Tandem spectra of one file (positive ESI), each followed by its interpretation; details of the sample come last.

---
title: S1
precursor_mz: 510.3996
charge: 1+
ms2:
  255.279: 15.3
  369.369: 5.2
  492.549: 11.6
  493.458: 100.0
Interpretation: Best ion formula, uncertain: C26H56NO8+. This scan alone may not settle the call. Much of the strong signal is not assigned to this ion. Eluted at 1287 s.

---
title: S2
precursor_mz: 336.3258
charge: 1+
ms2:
  95.086: 24.3  # C7H11+
  97.101: 18.4  # C7H13+
  100.076: 5.7  # C5H10NO+
  107.086: 5.0  # C8H11+
  109.101: 24.0  # C8H13+
  111.117: 10.5  # C8H15+
  114.091: 11.9  # C6H12NO+
  121.101: 12.3  # C9H13+
  123.117: 17.1  # C9H15+
  128.107: 10.3  # C7H14NO+
  133.101: 7.0  # C10H13+
  135.117: 12.9  # C10H15+
  137.132: 9.6  # C10H17+ loss of C12H25NO
  142.123: 8.2  # C8H16NO+ loss of C14H26
  147.117: 8.3  # C11H15+ loss of C11H27NO
  149.132: 8.8  # C11H17+ loss of C11H25NO
  151.148: 6.3  # C11H19+ loss of C11H23NO
  156.138: 7.2  # C9H18NO+ loss of C13H24
  161.132: 8.1  # C12H17+ loss of C10H25NO
  163.148: 5.8  # C12H19+ loss of C10H23NO
  165.164: 5.2  # C12H21+ loss of C10H21NO
  170.154: 5.7  # C10H20NO+ loss of C12H22
  175.148: 8.2  # C13H19+ loss of C9H23NO
  184.169: 5.0  # C11H22NO+ loss of C11H20
  189.163: 6.0
  198.185: 4.9  # C12H24NO+ loss of C10H18
  205.195: 5.4  # C15H25+ loss of C7H17NO
  212.200: 4.9  # C13H26NO+ loss of C9H16
  219.211: 5.1  # C16H27+ loss of C6H15NO
  221.226: 5.0  # C16H29+ loss of C6H13NO
  226.216: 5.1  # C14H28NO+ loss of C8H14
  235.242: 5.2  # C17H31+ loss of C5H11NO
  240.232: 6.4  # C15H30NO+ loss of C7H12
  301.289: 63.0  # C22H37+ loss of H2O + NH3
  319.299: 100.0  # C22H39O+ loss of NH3
  336.326: 94.8  # C22H42NO+ precursor
Interpretation: A weak lead: FA 22:2 amide, C22H41NO, [M+H]+. Eluted at 1287 s.

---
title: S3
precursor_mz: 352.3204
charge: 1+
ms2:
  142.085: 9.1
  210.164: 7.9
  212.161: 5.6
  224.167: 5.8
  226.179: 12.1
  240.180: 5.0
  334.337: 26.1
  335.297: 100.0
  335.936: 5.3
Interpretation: The ion is C22H42NO2+. This scan alone may not settle the call. Eluted at 1295 s.

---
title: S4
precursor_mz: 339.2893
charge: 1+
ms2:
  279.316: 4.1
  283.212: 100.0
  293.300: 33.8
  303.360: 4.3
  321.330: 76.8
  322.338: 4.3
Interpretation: The ion is C21H39O3+. This scan alone may not settle the call. Much of the strong signal is not assigned to this ion. Eluted at 1300 s.

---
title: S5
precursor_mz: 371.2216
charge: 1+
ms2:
  116.968: 10.0
  195.036: 43.8
  245.117: 4.5  # C15H17O3+ loss of C8H14O
  287.164: 29.1  # C18H23O3+ loss of C5H8O
  315.159: 100.0  # C19H23O4+ loss of C4H8
  371.222: 79.4  # C23H31O4+ precursor
Interpretation: Best ion formula, uncertain: C23H31O4+. Eluted at 1301 s.

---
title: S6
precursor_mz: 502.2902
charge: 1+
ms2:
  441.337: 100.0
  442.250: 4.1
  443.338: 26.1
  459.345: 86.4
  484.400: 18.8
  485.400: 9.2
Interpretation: The ion is C23H46NNaO7P+. This scan alone may not settle the call. Much of the strong signal is not assigned to this ion. Eluted at 1306 s.

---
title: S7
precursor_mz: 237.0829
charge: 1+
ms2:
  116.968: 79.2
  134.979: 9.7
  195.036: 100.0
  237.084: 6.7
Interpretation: Reads as calcium adduct ion (CaC8H21O3S+). Eluted at 1306 s.

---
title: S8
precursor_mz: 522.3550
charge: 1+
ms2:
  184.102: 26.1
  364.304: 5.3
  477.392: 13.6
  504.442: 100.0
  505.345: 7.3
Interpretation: Best ion formula, uncertain: C26H53NO7P+. Much of the strong signal is not assigned to this ion. Eluted at 1309 s.

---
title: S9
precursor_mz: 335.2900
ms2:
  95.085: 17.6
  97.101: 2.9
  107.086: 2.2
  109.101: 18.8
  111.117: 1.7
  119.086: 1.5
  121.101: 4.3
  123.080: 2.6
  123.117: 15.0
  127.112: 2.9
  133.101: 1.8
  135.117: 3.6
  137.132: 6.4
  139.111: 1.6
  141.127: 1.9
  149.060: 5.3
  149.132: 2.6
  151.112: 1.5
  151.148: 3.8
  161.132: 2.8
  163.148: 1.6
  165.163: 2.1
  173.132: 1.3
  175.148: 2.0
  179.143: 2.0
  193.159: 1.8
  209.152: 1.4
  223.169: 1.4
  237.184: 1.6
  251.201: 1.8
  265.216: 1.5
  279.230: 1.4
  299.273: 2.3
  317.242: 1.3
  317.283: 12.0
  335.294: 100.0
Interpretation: Fragments with one fitting formula: 135.117 C10H15+, 133.101 C10H13+, 123.117 C9H15+, 121.101 C9H13+, 119.086 C9H11+, 111.117 C8H15+, 109.101 C8H13+, 107.086 C8H11+, 97.101 C7H13+, 95.085 C7H11+. Formula candidates: C17H39N2O4+ 0.46. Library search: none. Eluted at 1313 s.

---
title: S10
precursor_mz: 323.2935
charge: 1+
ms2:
  93.070: 4.3  # C7H9+
  95.085: 43.2  # C7H11+
  97.101: 14.4  # C7H13+
  99.080: 11.3  # C6H11O+
  107.086: 11.6  # C8H11+
  109.101: 61.9  # C8H13+
  111.080: 7.8  # C7H11O+
  111.117: 11.9  # C8H15+
  121.101: 19.7  # C9H13+
  123.117: 88.4  # C9H15+
  125.096: 6.5  # C8H13O+ loss of C13H26O
  127.111: 5.6  # C8H15O+ loss of C13H24O
  133.101: 4.3  # C10H13+ loss of C11H26O2
  135.117: 11.5  # C10H15+ loss of C11H24O2
  137.096: 6.2  # C9H13O+ loss of C12H26O
  137.132: 20.5  # C10H17+ loss of C11H22O2
  139.112: 7.3  # C9H15O+ loss of C12H24O
  149.132: 14.9  # C11H17+ loss of C10H22O2
  151.148: 20.0  # C11H19+ loss of C10H20O2
  161.131: 4.9  # C12H17+ loss of C9H22O2
  163.148: 9.6  # C12H19+ loss of C9H20O2
  165.164: 10.8  # C12H21+ loss of C9H18O2
  177.164: 7.1  # C13H21+ loss of C8H18O2
  179.143: 5.2  # C12H19O+ loss of C9H20O
  181.159: 4.3  # C12H21O+ loss of C9H18O
  189.163: 4.2
  191.179: 8.1  # C14H23+ loss of C7H16O2
  265.253: 13.8  # C18H33O+ loss of C3H6O
  281.284: 16.6  # C19H37O+ loss of C2H2O
  291.279: 100.0
  305.298: 9.1
  323.292: 8.0  # C21H39O2+ precursor
Interpretation: The ion is C21H39O2+. Eluted at 1315 s.

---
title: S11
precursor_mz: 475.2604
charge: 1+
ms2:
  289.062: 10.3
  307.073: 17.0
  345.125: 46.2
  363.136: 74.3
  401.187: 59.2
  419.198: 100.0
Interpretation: Mass differences fit C4H8 to 419.198. Formula candidates: C27H40O5P+ 0.52; C29H35N2O4+ 0.13. Top candidate: [M+H]+ of C27H39O5P. Under C27H40O5P+: fragments: 419.198 C23H32O5P+, 401.187 C23H30O4P+, 363.136 C19H24O5P+, 345.125 C19H22O4P+, 307.073 C15H16O5P+, 289.062 C15H14O4P+. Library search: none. Eluted at 1315 s.

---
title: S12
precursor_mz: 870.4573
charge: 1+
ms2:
  107.049: 7.0  # C7H7O+
  133.065: 13.7  # C9H9O+
  135.080: 100.0  # C9H11O+
  173.096: 18.9  # C12H13O+
  191.106: 8.8  # C12H15O2+
  285.148: 47.3  # C18H21O3+
  307.263: 5.5  # C20H35O2+
  325.180: 59.4  # C21H25O3+
  457.238: 5.3  # C30H33O4+
  569.289: 23.1  # C36H41O6+
  609.320: 19.7  # C39H45O6+
  853.431: 4.1  # C54H61O9+ loss of NH3
Interpretation: Ion C54H64NO9+, likely [M+NH4]+ of C54H60O9; structure open. Eluted at 1318 s.
Possible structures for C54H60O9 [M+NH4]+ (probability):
- CC1(C)c2ccc(cc2)OCC(O)COc2ccc(cc2)C(C)(C)c2ccc(cc2)OCC(O)COc2ccc(cc2)C(C)(C)c2ccc(cc2)OCC(O)COc2ccc1cc2 (0.16)
- CC(C)(c1ccc(O)cc1)c1ccc(OCC(O)COc2ccc(C(C)(C)c3ccc(OCC(O)COc4ccc(C(C)(C)c5ccc(OCC6CO6)cc5)cc4)cc3)cc2)cc1 (in silico) (0.06)
- C=C(C)c1ccccc1OCC(O)COc1ccc(C(C)(C)c2ccc(OCC(O)COc3ccc(C(C)(C)c4ccc(OCC(O)COc5ccccc5)cc4)cc3)cc2)cc1 (in silico) (0.03)
- other (0.75)

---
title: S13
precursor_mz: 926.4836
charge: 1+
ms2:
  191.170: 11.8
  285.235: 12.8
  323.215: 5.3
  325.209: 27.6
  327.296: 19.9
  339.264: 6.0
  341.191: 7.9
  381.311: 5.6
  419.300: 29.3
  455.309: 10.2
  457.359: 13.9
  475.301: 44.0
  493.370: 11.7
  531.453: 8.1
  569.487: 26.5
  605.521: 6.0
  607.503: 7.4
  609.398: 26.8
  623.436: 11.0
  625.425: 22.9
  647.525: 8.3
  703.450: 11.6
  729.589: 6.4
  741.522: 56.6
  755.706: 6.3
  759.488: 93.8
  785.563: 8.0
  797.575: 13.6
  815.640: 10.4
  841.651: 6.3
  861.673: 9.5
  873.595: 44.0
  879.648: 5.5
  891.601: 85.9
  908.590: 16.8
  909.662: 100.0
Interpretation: The ion is C57H68NO10+. This scan alone may not settle the call. Eluted at 1320 s.

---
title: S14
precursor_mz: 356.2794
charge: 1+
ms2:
  95.086: 53.1  # C7H11+
  97.101: 27.5  # C7H13+
  103.076: 34.9  # C5H11O2+
  104.079: 11.1
  107.086: 16.1  # C8H11+
  109.101: 69.1  # C8H13+
  111.080: 30.8  # C7H11O+
  111.117: 25.0  # C8H15+
  121.100: 17.0  # C9H13+
  123.117: 100.0  # C9H15+
  135.082: 13.4
  137.005: 9.0
  137.132: 21.1  # C10H17+
  151.112: 11.9  # C10H15O+
  151.147: 12.1
  165.164: 53.5  # C12H21+ loss of C8H17NO4
  175.923: 8.5
  195.147: 11.0
  220.205: 16.6  # C15H26N+ loss of C5H12O4
  238.216: 96.8  # C15H28NO+ loss of C5H10O3
  255.909: 8.3
  262.251: 9.1  # C18H32N+ loss of C2H6O4
  281.904: 11.2
  285.010: 22.3
  286.010: 53.5
  293.284: 28.1
  300.181: 8.4
  310.312: 20.7
  313.330: 59.2
  321.281: 25.3
  328.282: 8.5
  338.308: 37.9
  340.400: 9.0
Interpretation: Best ion formula, uncertain: C20H38NO4+. This scan alone may not settle the call. Eluted at 1320 s.

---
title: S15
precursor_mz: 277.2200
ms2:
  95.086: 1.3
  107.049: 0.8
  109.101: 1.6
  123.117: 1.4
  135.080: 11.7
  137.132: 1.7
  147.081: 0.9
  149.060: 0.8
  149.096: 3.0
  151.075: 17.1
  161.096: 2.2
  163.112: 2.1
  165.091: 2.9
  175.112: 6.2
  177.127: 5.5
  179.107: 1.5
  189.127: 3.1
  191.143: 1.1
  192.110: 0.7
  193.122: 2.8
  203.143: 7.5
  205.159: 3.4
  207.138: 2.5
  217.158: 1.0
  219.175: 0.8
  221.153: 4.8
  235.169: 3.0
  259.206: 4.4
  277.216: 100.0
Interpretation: Formula: undetermined. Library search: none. Eluted at 1322 s.

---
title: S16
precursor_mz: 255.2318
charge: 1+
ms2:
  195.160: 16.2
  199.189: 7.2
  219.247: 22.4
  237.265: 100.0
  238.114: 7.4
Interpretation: Best ion formula, uncertain: C16H31O2+. Much of the strong signal is not assigned to this ion. Eluted at 1332 s.

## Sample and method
Sample origin: Homo sapiens
Acquired on: LTQ Orbitrap Velos
Preparation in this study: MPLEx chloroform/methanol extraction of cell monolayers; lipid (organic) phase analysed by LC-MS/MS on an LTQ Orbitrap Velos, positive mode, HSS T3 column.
Sample: treatment: icMERS-CoV infection; time: 0 h; method: lipidomics LC-MS/MS positive mode, HSS T3 column, LTQ Orbitrap Velos; material: primary human airway epithelial cells
Data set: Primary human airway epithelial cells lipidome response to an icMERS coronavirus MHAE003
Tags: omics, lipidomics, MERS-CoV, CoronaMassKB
